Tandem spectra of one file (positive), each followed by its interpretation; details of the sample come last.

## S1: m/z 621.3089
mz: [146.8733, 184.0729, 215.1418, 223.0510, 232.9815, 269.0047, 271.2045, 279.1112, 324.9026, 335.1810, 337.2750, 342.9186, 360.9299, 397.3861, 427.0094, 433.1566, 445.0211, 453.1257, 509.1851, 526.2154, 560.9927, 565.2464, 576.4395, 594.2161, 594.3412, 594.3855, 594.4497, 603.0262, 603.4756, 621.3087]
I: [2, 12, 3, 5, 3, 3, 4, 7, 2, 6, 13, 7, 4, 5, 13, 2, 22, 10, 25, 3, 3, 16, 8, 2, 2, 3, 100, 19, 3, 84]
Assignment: The ion is C33H51O7P2+. A better scan would help confirm this. Observed at 4.8 min.

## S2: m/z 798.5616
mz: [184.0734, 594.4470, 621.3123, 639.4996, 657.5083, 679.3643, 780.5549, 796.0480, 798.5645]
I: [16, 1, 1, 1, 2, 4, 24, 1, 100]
ion: ["C5H15NO4P+", null, null, null, null, null, "C44H79NO8P+ (loss of H2O)", null, "precursor"]
Assignment: A weak lead: PC 36:4;O, C44H80NO9P, [M+H]+. A better scan would help confirm this. Estimated probability 0.64. Observed at 4.8 min.

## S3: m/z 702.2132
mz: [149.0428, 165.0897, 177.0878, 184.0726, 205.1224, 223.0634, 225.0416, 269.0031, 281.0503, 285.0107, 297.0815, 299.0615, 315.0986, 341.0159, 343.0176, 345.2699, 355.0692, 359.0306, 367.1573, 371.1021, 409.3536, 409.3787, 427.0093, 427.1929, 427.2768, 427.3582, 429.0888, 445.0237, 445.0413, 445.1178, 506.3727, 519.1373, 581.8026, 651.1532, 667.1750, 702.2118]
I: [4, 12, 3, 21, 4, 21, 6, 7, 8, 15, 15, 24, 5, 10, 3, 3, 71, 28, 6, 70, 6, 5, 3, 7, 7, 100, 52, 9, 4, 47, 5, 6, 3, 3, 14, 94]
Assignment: Likely siloxane background ion. Estimated probability 0.95. Observed at 4.8 min.

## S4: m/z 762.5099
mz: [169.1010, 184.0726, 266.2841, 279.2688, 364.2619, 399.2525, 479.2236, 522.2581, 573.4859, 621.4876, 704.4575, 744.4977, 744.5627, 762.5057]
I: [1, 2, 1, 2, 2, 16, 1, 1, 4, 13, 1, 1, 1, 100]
ion: [null, "C5H15NO4P+", null, "C19H35O+", "C18H39NO4P+", null, null, null, "C37H65O4+ (loss of C6H8NO4P)", "C41H65O4+ (loss of C2H8NO4P)", null, "C43H71NO7P+ (loss of H2O)", null, "precursor"]
Assignment: Best ion formula, uncertain: C43H73NO8P+. Estimated probability 0.85. Observed at 4.9 min.

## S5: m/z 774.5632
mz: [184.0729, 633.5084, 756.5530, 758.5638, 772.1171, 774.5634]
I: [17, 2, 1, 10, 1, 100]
ion: ["C5H15NO4P+", "C39H69O6+ (loss of C3H12NO3P)", "C42H79NO8P+ (loss of H2O)", null, null, "precursor"]
Assignment: A weak lead: PC 34:2;O, C42H80NO9P, [M+H]+. A better scan would help confirm this. Estimated probability 0.66. Observed at 5.0 min.

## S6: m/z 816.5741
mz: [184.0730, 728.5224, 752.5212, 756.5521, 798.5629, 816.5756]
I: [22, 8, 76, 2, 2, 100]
ion: ["C5H15NO4P+", "C40H75NO8P+ (loss of C4H8O2)", "C42H75NO8P+ (loss of C2H8O2)", null, null, "precursor"]
Assignment: A weak lead: PC 36:3;O2, C44H82NO10P, [M+H]+. Estimated probability 0.56. Observed at 5.1 min.

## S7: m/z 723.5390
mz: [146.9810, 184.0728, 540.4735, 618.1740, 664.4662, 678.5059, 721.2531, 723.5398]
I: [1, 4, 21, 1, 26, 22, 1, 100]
ion: [null, null, "C34H63NNaO2+ (loss of C5H14NO4P)", null, "C36H68NNaO6P+ (loss of C3H9N)", null, null, "precursor"]
Assignment: Likely formula C39H77N2O6P ([M+Na]+, ion C39H77N2NaO6P+). Class: Sphingolipids. Estimated probability 0.80. Observed at 5.3 min.

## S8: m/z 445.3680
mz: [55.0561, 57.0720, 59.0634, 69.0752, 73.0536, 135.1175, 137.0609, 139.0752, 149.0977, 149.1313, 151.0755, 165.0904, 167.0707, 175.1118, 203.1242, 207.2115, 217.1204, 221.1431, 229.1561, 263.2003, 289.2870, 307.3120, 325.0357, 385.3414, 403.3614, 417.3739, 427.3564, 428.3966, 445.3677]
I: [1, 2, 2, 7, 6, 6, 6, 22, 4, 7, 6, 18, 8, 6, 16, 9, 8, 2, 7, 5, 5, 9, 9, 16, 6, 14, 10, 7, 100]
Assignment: Best ion formula, uncertain: C29H49O3+. A better scan would help confirm this. Observed at 5.3 min.

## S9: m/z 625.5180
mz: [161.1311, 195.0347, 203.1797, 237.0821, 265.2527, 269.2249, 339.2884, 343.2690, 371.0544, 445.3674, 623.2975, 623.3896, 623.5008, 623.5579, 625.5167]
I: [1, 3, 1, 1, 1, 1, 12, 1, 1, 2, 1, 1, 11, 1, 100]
ion: [null, null, "C15H23+", null, "C18H33O+", null, "C21H39O3+", null, null, "C29H49O3+ (loss of C12H20O)", null, null, null, null, "precursor"]
Assignment: Best ion formula, uncertain: C41H69O4+. Observed at 5.4 min.

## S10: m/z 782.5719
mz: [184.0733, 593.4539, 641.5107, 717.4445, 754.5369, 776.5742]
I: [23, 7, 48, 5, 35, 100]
ion: ["C5H15NO4P+", "C32H66O7P+ (loss of C12H15NO)", "C34H74O8P+ (loss of C10H7N)", null, "C42H77NO8P+ (loss of C2H4)", null]
Assignment: Best ion formula, uncertain: C44H81NO8P+. A better scan would help confirm this. Estimated probability 0.62. Observed at 5.4 min.

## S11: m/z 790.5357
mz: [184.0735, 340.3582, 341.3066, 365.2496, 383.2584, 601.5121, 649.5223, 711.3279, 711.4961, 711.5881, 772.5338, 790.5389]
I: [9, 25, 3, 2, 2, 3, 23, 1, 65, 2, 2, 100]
ion: ["C5H15NO4P+", "C22H46NO+", "C21H41O3+", null, null, null, "C43H69O4+ (loss of C2H8NO4P)", null, "C40H72O8P+ (loss of C5H5N)", null, null, "precursor"]
Assignment: Best ion formula, uncertain: C45H77NO8P+. Class: Glycerophospholipids. Estimated probability 0.84. Observed at 5.4 min.

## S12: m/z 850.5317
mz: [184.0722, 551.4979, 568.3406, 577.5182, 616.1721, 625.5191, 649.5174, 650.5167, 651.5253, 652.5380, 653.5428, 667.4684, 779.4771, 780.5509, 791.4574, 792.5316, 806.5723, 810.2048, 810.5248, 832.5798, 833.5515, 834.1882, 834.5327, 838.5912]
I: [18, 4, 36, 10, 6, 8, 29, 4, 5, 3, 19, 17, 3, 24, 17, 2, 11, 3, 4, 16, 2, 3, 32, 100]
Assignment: Best ion formula, uncertain: C48H78NNaO8P+. This ion alone may not settle the call. Observed at 5.4 min.

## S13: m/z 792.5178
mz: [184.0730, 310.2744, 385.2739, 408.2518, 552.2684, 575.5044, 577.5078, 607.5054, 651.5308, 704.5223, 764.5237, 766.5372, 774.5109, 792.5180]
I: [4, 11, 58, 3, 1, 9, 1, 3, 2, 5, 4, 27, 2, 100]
ion: ["C5H15NO4P+", "C19H36NO2+", null, null, null, "C37H67O4+", null, null, null, null, "C43H75NO8P+ (loss of CO)", null, null, "precursor"]
Assignment: A weak lead: PS O-38:7, C44H74NO9P, [M+H]+. Estimated probability 0.67. Observed at 5.4 min.

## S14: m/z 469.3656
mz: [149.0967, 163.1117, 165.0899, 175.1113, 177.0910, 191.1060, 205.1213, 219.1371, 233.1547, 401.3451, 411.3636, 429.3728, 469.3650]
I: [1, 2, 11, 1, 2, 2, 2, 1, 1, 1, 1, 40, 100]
ion: [null, "C11H15O+", null, null, "C11H13O2+", "C12H15O2+", "C11H18NaO2+", null, null, null, null, null, "precursor"]
Assignment: Likely formula C29H50O3 ([M+Na]+, ion C29H50NaO3+). Estimated probability 0.86. Observed at 5.5 min.
Possible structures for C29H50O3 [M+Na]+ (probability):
  Cc1c(O)c(C)c2c(c1CO)OC(C)(CCCC(C)CCCC(C)CCCC(C)C)CC2: 0.15
  13-hydroxy-alpha-tocopherol, Cc1c(C)c2c(c(C)c1O)CCC(C)(CCCC(C)CCCC(C)CCCC(C)CO)O2: 0.10
  Tocopherylquinone, CC1=C(C)C(=O)C(CCC(C)(O)CCCC(C)CCCC(C)CCCC(C)C)=C(C)C1=O: 0.09
  Cc1c(C)c2c(c(C)c1O)CCC(C)(CCCC(C)CCCC(C)CCCC(C)(C)O)O2: 0.07
  not listed: 0.59

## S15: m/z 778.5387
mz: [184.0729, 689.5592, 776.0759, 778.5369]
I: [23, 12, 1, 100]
ion: ["C5H15NO4P+", null, null, "precursor"]
Assignment: Likely formula C44H76NO8P ([M+H]+, ion C44H77NO8P+). A better scan would help confirm this. Estimated probability 0.78. Observed at 5.5 min.

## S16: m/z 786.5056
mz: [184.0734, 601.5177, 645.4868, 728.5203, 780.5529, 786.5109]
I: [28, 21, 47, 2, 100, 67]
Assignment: Best ion formula, uncertain: C45H73NO8P+. Observed at 5.5 min.

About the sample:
Species: Rattus norvegicus
Preparation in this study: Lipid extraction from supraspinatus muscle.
Setting: left shoulder
Time: 60 days after surgery
Health: rotator cuff tear
Material: supraspinatus muscle
Study: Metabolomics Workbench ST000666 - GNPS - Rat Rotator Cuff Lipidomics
